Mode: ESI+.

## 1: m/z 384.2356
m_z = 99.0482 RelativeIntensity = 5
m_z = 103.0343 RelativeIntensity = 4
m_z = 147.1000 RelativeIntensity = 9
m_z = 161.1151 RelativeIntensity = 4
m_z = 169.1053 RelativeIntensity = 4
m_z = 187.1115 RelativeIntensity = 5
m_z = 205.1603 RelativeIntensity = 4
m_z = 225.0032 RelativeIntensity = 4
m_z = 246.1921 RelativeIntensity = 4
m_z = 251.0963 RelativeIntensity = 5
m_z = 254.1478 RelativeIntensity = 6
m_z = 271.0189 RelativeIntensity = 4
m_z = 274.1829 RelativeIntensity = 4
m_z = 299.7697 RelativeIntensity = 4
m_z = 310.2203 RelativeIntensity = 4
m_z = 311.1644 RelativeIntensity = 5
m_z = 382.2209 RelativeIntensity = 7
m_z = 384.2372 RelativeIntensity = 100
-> Ion formula C18H35NNaO6+; adduct and structure open. Another ion of the same compound would help confirm this. Retention time: 197 s.

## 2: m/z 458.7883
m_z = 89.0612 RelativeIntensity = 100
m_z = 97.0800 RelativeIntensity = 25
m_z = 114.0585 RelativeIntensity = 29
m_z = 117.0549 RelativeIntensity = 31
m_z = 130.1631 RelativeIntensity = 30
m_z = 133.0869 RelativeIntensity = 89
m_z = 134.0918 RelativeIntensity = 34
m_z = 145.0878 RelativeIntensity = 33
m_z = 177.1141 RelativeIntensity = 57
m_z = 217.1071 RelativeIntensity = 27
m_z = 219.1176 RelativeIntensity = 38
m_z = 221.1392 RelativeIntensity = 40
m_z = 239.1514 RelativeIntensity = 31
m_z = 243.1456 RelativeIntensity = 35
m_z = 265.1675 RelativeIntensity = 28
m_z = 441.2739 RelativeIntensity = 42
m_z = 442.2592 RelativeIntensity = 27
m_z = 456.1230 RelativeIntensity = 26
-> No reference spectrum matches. Formula: undetermined. Small ions: 89.0612 C4H9O2+. Commonly read as 89.0612 (polyethylene glycol unit), though other structures fit. Retention time: 203 s.

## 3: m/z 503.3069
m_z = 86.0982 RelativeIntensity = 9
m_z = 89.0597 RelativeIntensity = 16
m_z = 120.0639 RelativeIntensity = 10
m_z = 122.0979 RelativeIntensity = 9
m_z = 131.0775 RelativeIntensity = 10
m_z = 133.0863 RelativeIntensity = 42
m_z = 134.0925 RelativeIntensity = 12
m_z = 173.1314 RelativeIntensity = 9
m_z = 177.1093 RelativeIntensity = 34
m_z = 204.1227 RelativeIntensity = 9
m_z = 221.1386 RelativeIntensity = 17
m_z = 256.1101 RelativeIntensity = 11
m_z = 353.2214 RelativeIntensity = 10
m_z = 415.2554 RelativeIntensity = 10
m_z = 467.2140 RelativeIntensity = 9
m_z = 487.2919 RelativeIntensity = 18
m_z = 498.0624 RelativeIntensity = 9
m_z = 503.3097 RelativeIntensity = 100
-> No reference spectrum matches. Formula: undetermined. Small ions: 122.0979 C8H12N+, 120.0639 C4H10NO3+, 89.0597 C4H9O2+, 86.0982 C5H12N+. Commonly read as 89.0597 (polyethylene glycol unit), 86.0982 (leucine or isoleucine immonium), though other structures fit. Retention time: 169 s.

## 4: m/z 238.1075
m_z = 103.0558 RelativeIntensity = 5 id = C8H7+ (C4H9NO4 lost)
m_z = 120.0821 RelativeIntensity = 86 id = C8H10N+ (C4H6O4 lost)
m_z = 120.8816 RelativeIntensity = 4
m_z = 166.0851 RelativeIntensity = 20 id = C9H12NO2+ (C3H4O2 lost)
m_z = 192.1017 RelativeIntensity = 100 id = C11H14NO2+ (CH2O2 lost)
m_z = 193.1046 RelativeIntensity = 17
m_z = 194.1016 RelativeIntensity = 4
m_z = 196.9170 RelativeIntensity = 4
m_z = 198.1432 RelativeIntensity = 6
m_z = 220.0987 RelativeIntensity = 15 id = C12H14NO3+ (H2O lost)
m_z = 238.1093 RelativeIntensity = 50 id = precursor
-> [M+H]+ of C12H15NO4; best candidate, uncertain: N-lactoyl-phenylalanine, CC(O)C(=O)NC(Cc1ccccc1)C(=O)O. Likely class: Carboxylic acids and derivatives. Retention time: 172 s.
Ranked candidates for C12H15NO4 [M+H]+: N-lactoyl-phenylalanine, CC(O)C(=O)NC(Cc1ccccc1)C(=O)O (0.60); 3-hydroxypropionyl phenylalanine, O=C(CCO)NC(Cc1ccccc1)C(=O)O (0.07); other (0.33)

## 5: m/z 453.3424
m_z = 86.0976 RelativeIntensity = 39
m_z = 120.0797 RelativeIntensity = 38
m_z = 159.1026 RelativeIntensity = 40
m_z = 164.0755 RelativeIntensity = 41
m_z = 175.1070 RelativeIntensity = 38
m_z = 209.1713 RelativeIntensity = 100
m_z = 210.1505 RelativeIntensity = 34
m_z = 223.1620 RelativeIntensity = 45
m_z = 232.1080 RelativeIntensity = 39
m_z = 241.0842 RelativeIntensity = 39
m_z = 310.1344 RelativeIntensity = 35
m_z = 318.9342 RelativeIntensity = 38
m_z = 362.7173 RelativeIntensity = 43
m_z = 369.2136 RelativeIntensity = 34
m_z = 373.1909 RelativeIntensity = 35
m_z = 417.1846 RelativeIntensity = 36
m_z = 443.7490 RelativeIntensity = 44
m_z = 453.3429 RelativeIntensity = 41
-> Ion formula probably C24H45N4O4+. A better scan would help confirm this. Much of the strong signal is not assigned to this ion. Retention time: 177 s.

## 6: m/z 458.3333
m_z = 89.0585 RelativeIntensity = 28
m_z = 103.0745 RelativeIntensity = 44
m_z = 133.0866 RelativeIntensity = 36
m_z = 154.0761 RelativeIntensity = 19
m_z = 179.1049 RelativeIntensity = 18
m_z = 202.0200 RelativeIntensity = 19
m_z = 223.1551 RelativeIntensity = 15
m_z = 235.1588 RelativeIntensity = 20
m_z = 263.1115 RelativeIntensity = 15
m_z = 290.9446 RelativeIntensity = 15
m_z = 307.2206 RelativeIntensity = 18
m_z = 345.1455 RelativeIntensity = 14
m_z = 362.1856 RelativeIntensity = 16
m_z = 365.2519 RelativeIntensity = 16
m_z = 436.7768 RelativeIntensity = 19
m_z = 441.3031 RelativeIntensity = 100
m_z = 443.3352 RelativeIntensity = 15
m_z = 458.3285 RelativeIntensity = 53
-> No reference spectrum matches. Formula: undetermined. Losses from the precursor: NH3 to 441.3031. Small ions: 89.0585 C4H9O2+. Commonly read as 89.0585 (polyethylene glycol unit), though other structures fit. Retention time: 213 s.

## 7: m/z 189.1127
m_z = 97.1005 RelativeIntensity = 8 id = C7H13+ (C2H4O4 lost)
m_z = 107.0830 RelativeIntensity = 11
m_z = 125.0949 RelativeIntensity = 12 id = C8H13O+ (CH2O2 + H2O lost)
m_z = 135.0806 RelativeIntensity = 5 id = C9H11O+ (3 H2O lost)
m_z = 167.9733 RelativeIntensity = 6
m_z = 171.1016 RelativeIntensity = 100 id = C9H15O3+ (H2O lost)
m_z = 171.1408 RelativeIntensity = 6
m_z = 172.1024 RelativeIntensity = 12
m_z = 173.1039 RelativeIntensity = 4
m_z = 189.1132 RelativeIntensity = 64 id = precursor
-> [M+H]+ of C9H16O4; best candidate, uncertain: Azelaic acid, O=C(O)CCCCCCCC(=O)O. Likely class: Fatty Acyls. A better scan would help confirm this. Retention time: 189 s.
Ranked candidates for C9H16O4 [M+H]+: Azelaic acid, O=C(O)CCCCCCCC(=O)O (0.66); other (0.34)

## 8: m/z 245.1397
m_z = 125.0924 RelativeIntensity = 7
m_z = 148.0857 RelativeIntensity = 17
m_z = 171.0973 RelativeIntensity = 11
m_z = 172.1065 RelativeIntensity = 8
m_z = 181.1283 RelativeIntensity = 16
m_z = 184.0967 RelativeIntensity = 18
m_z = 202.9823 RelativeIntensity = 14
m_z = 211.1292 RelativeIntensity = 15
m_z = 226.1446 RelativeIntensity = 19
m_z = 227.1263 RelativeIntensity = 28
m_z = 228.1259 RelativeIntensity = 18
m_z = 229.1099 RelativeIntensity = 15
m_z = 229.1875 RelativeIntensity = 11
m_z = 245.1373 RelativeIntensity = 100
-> Ion formula probably C12H21O5+. A better scan would help confirm this. Much of the strong signal is not assigned to this ion. Retention time: 176 s.

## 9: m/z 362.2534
m_z = 113.1005 RelativeIntensity = 17
m_z = 173.0778 RelativeIntensity = 36
m_z = 183.0584 RelativeIntensity = 14
m_z = 204.1850 RelativeIntensity = 15
m_z = 217.1084 RelativeIntensity = 37 id = C10H17O5+ (C8H19NO lost)
m_z = 224.2011 RelativeIntensity = 17 id = C14H26NO+ (C4H10O5 lost)
m_z = 233.1962 RelativeIntensity = 27
m_z = 242.2107 RelativeIntensity = 43 id = C14H28NO2+ (C4H8O4 lost)
m_z = 243.1694 RelativeIntensity = 15
m_z = 251.2023 RelativeIntensity = 49 id = C16H27O2+ (C2H9NO4 lost)
m_z = 258.1583 RelativeIntensity = 15
m_z = 309.2030 RelativeIntensity = 16 id = C18H29O4+ (2 H2O + NH3 lost)
m_z = 310.0726 RelativeIntensity = 16
m_z = 326.2318 RelativeIntensity = 100 id = C18H32NO4+ (2 H2O lost)
m_z = 326.2812 RelativeIntensity = 15
m_z = 327.2438 RelativeIntensity = 24
m_z = 345.1642 RelativeIntensity = 19
m_z = 358.1636 RelativeIntensity = 16
-> Likely formula C18H35NO6 ([M+H]+, ion C18H36NO6+). Likely class: Carboxylic acids and derivatives. A better scan would help confirm this. Retention time: 199 s.
Ranked candidates for C18H35NO6 [M+H]+: O=C(O)CNC(=O)CCCCCCCC(O)C(O)CCCCCCO (in silico) (0.17); other (0.83)

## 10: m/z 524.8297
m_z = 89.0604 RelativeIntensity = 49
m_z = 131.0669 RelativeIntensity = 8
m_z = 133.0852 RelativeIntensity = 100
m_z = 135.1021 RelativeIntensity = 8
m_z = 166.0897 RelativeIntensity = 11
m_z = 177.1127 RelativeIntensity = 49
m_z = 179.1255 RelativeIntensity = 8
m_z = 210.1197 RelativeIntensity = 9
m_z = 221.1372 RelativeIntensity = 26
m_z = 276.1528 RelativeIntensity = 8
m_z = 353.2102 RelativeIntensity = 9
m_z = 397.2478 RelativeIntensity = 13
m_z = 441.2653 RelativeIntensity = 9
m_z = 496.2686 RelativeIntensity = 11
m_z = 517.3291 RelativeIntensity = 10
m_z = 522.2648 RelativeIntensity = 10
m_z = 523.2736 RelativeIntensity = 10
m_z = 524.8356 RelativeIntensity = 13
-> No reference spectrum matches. Formula: undetermined. Small ions: 89.0604 C4H9O2+. Commonly read as 89.0604 (polyethylene glycol unit), though other structures fit. Retention time: 209 s.

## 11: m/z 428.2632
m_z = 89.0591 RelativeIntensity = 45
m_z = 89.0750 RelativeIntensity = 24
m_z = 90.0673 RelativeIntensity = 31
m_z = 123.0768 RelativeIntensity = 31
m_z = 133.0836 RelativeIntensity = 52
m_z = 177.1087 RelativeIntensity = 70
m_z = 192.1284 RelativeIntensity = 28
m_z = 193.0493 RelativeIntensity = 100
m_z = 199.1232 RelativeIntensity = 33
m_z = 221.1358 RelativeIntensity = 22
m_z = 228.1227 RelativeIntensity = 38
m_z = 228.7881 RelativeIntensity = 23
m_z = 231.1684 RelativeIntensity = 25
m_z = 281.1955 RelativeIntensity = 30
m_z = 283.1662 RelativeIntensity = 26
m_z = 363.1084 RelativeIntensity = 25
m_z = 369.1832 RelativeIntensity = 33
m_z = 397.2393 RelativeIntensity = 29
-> Ion formula probably C22H38NO7+. This spectrum alone may not be enough to confirm it. Much of the strong signal is not assigned to this ion. Retention time: 200 s.

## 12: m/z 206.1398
m_z = 76.0784 RelativeIntensity = 3
m_z = 116.0343 RelativeIntensity = 7
m_z = 188.1268 RelativeIntensity = 17 id = C9H18NO3+ (H2O lost)
m_z = 204.0668 RelativeIntensity = 5
m_z = 206.1379 RelativeIntensity = 100 id = precursor
-> [M+H]+ of C9H19NO4; probably Dexpanthenol, CC(C)(CO)C(O)C(=O)NCCCO or a near isomer. Retention time: 172 s.
Ranked candidates for C9H19NO4 [M+H]+: Dexpanthenol, CC(C)(CO)C(O)C(=O)NCCCO (0.49); 2-(hydroxymethyl)-6-propylpiperidine-3,4,5-triol, CCCC1NC(CO)C(O)C(O)C1O (0.04); other (0.47)

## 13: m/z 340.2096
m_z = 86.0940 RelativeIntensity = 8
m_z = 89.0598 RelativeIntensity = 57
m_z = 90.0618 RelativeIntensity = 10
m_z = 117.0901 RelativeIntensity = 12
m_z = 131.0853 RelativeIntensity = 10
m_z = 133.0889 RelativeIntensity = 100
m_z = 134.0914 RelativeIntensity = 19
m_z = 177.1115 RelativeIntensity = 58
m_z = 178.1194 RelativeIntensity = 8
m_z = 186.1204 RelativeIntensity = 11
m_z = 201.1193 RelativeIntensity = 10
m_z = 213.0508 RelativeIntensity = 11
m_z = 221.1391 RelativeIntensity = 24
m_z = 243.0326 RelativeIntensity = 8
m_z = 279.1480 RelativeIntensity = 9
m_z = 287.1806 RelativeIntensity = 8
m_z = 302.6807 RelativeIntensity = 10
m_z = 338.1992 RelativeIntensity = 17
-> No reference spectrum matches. Ranked ion formulas (unconfirmed): C18H30NO5+ 0.28. Small ions: 89.0598 C4H9O2+. Commonly read as 89.0598 (polyethylene glycol unit), though other structures fit. Retention time: 186 s.

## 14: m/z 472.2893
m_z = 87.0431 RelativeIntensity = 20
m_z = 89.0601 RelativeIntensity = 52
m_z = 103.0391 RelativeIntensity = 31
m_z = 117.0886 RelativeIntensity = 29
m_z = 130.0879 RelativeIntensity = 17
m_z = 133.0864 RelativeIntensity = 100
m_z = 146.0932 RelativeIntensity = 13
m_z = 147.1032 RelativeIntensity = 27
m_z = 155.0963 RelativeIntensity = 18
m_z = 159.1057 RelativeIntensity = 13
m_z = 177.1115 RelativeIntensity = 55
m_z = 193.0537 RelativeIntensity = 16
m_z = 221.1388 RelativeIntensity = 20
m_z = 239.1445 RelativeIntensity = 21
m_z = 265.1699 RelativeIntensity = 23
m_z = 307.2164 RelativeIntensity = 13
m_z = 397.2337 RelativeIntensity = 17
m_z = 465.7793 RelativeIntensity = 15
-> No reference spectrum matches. Formula: undetermined. Small ions: 130.0879 C6H12NO2+, 89.0601 C4H9O2+, 87.0431 C4H7O2+. Commonly read as 89.0601 (polyethylene glycol unit), though other structures fit. Retention time: 204 s.

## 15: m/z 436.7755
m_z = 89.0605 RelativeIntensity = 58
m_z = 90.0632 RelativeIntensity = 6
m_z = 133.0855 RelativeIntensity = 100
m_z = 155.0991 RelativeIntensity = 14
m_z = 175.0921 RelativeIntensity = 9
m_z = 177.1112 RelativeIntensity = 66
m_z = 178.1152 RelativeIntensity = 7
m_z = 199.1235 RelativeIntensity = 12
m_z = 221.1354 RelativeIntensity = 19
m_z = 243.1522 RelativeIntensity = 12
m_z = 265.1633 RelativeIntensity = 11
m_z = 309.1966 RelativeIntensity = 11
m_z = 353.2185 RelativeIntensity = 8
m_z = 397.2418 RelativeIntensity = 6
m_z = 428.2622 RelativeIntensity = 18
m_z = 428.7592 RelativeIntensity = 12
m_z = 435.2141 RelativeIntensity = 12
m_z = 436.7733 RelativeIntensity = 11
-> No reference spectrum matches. Formula: undetermined. Small ions: 89.0605 C4H9O2+. Commonly read as 89.0605 (polyethylene glycol unit), though other structures fit. Retention time: 198 s.

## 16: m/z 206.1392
m_z = 76.0758 RelativeIntensity = 6 id = C3H10NO+ (C6H10O3 lost)
m_z = 102.0530 RelativeIntensity = 8 id = C4H8NO2+ (C5H12O2 lost)
m_z = 165.0878 RelativeIntensity = 7
m_z = 170.1120 RelativeIntensity = 2
m_z = 171.1281 RelativeIntensity = 2
m_z = 188.1295 RelativeIntensity = 12 id = C9H18NO3+ (H2O lost)
m_z = 202.0335 RelativeIntensity = 6
m_z = 206.1391 RelativeIntensity = 100 id = precursor
-> [M+H]+ of C9H19NO4; probably Dexpanthenol, CC(C)(CO)C(O)C(=O)NCCCO or a near isomer. Retention time: 175 s.
Ranked candidates for C9H19NO4 [M+H]+: Dexpanthenol, CC(C)(CO)C(O)C(=O)NCCCO (0.36); CC(O)CNC(=O)C(O)C(C)(C)CO (in silico) (0.04); other (0.60)

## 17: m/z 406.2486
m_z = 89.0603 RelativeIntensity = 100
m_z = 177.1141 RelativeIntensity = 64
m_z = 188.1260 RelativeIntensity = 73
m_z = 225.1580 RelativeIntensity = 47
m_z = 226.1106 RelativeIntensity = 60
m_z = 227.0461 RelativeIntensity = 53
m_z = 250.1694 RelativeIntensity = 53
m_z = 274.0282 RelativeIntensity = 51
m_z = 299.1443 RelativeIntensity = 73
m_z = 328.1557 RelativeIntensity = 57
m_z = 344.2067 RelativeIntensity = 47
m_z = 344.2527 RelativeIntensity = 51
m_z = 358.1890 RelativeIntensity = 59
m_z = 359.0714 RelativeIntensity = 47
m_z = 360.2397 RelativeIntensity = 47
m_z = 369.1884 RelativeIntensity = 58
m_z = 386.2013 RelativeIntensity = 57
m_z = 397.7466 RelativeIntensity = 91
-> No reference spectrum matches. Formula: undetermined. Losses from the precursor: CH2O2 to 360.2397. Small ions: 89.0603 C4H9O2+. Commonly read as 89.0603 (polyethylene glycol unit), though other structures fit. Retention time: 198 s.

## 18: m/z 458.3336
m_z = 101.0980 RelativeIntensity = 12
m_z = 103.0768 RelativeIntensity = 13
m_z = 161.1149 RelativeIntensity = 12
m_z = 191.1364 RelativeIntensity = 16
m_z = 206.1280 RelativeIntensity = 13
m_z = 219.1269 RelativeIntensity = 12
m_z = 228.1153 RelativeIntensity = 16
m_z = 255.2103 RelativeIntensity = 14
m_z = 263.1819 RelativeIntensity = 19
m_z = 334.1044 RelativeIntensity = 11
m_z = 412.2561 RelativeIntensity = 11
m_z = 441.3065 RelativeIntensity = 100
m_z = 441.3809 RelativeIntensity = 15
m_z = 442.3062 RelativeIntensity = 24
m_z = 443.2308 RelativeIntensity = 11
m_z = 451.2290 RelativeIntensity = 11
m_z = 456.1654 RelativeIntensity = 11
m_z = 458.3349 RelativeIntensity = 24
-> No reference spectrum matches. Formula: undetermined. Losses from the precursor: NH3 to 441.3065. Retention time: 214 s.

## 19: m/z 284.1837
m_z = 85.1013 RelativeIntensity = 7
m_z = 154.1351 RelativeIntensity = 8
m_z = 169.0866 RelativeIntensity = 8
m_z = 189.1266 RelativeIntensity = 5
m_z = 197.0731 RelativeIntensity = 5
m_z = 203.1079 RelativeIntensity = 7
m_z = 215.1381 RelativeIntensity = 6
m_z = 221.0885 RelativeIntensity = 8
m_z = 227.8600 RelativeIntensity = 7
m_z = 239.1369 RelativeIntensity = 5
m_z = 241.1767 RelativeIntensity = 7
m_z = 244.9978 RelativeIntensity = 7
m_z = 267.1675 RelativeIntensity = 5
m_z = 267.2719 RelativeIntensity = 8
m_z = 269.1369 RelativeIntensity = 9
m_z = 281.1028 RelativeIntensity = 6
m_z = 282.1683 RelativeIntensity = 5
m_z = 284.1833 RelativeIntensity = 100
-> Ion formula probably C13H27NNaO4+. Another ion of the same compound would help confirm this. Retention time: 185 s.

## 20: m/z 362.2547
m_z = 95.0862 RelativeIntensity = 20 id = C7H11+
m_z = 123.1139 RelativeIntensity = 15
m_z = 124.0781 RelativeIntensity = 22
m_z = 151.1115 RelativeIntensity = 16 id = C10H15O+
m_z = 157.1003 RelativeIntensity = 18 id = C12H13+
m_z = 215.1863 RelativeIntensity = 13
m_z = 224.1985 RelativeIntensity = 16 id = C14H26NO+ (C4H10O5 lost)
m_z = 228.1480 RelativeIntensity = 12
m_z = 234.1931 RelativeIntensity = 16
m_z = 240.1587 RelativeIntensity = 15
m_z = 251.2023 RelativeIntensity = 44 id = C16H27O2+ (C2H9NO4 lost)
m_z = 289.1326 RelativeIntensity = 12
m_z = 306.2041 RelativeIntensity = 26
m_z = 319.1239 RelativeIntensity = 13
m_z = 324.2127 RelativeIntensity = 29
m_z = 326.2315 RelativeIntensity = 100 id = C18H32NO4+ (2 H2O lost)
m_z = 344.1518 RelativeIntensity = 25
m_z = 352.2005 RelativeIntensity = 13
-> Likely formula C18H35NO6 ([M+H]+, ion C18H36NO6+). Likely class: Carboxylic acids and derivatives. A better scan would help confirm this. Retention time: 193 s.
Ranked candidates for C18H35NO6 [M+H]+: O=C(O)CNC(=O)CCCCCCCC(O)C(O)CCCCCCO (in silico) (0.17); other (0.83)

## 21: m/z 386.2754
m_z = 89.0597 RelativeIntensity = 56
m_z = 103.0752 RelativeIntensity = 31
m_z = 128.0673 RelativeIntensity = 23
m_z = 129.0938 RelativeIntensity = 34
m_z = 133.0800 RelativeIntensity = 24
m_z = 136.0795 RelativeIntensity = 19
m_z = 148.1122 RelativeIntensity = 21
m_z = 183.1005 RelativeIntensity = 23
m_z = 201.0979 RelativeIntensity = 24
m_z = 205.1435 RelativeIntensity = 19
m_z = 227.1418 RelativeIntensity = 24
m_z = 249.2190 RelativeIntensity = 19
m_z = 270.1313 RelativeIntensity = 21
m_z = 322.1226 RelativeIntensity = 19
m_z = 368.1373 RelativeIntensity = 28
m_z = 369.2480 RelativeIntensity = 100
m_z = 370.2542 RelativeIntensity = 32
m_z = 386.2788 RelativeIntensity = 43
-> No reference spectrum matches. Formula: undetermined. Losses from the precursor: NH3 to 369.2480. Small ions: 89.0597 C4H9O2+. Commonly read as 89.0597 (polyethylene glycol unit), though other structures fit. Retention time: 180 s.

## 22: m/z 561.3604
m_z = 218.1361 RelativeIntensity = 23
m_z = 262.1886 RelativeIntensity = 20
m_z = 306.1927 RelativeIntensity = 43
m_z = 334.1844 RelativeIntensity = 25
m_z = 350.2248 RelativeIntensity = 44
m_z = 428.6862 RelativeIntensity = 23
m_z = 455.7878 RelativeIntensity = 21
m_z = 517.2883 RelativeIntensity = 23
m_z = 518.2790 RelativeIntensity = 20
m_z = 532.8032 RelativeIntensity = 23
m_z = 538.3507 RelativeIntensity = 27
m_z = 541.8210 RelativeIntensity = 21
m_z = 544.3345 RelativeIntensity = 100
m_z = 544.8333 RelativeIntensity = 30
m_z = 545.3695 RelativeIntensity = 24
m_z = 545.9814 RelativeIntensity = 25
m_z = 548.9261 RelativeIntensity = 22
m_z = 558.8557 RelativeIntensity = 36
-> Ion formula probably C24H53N2O12+. A better scan would help confirm this. Retention time: 168 s.

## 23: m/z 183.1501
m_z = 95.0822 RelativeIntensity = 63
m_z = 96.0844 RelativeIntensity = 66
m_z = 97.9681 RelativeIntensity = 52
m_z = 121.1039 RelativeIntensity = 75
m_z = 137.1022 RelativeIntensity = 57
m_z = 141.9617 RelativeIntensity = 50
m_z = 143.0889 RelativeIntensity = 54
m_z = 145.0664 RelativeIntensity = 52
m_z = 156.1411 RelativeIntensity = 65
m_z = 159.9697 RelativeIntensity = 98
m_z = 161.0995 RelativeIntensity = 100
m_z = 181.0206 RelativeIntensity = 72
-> Ion formula C10H19N2O+; adduct and structure open. A better scan would help confirm this. Much of the strong signal is not assigned to this ion. Retention time: 205 s.

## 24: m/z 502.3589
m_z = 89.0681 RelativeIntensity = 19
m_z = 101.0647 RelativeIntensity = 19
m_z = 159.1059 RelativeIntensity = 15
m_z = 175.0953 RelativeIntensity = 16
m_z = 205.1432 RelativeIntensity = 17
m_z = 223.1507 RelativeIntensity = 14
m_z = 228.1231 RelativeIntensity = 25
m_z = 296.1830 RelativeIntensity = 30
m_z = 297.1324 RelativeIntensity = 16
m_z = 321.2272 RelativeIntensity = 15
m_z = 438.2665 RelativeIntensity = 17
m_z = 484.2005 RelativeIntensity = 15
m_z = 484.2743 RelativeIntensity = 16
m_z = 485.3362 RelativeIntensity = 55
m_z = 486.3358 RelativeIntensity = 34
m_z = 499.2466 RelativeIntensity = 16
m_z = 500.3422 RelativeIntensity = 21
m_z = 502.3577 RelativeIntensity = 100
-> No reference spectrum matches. Ranked ion formulas (unconfirmed): C29H48N3O4+ 0.16. Losses from the precursor: NH3 to 485.3362. Retention time: 217 s.

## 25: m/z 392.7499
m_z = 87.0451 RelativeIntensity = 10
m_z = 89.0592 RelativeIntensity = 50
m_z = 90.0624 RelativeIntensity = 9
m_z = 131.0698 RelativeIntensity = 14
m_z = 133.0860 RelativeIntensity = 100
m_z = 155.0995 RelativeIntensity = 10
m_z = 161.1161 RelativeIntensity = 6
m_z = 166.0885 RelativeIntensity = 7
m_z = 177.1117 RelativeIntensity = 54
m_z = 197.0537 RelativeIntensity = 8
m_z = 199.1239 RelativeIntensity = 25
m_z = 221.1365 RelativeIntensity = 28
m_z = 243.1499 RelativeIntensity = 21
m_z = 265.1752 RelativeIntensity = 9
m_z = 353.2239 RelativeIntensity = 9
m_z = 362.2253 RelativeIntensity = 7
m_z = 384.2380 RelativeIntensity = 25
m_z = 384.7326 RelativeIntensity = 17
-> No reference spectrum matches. Formula: undetermined. Small ions: 89.0592 C4H9O2+, 87.0451 C4H7O2+. Commonly read as 89.0592 (polyethylene glycol unit), though other structures fit. Retention time: 192 s.

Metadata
Organism or sample type: Homo sapiens
MS platform: maXis
Preparation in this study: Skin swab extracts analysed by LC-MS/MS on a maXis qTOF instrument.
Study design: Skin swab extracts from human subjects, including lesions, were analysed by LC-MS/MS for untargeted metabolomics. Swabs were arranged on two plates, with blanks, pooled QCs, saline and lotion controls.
Material: skin swab extract
Dataset: skin swabs
MassIVE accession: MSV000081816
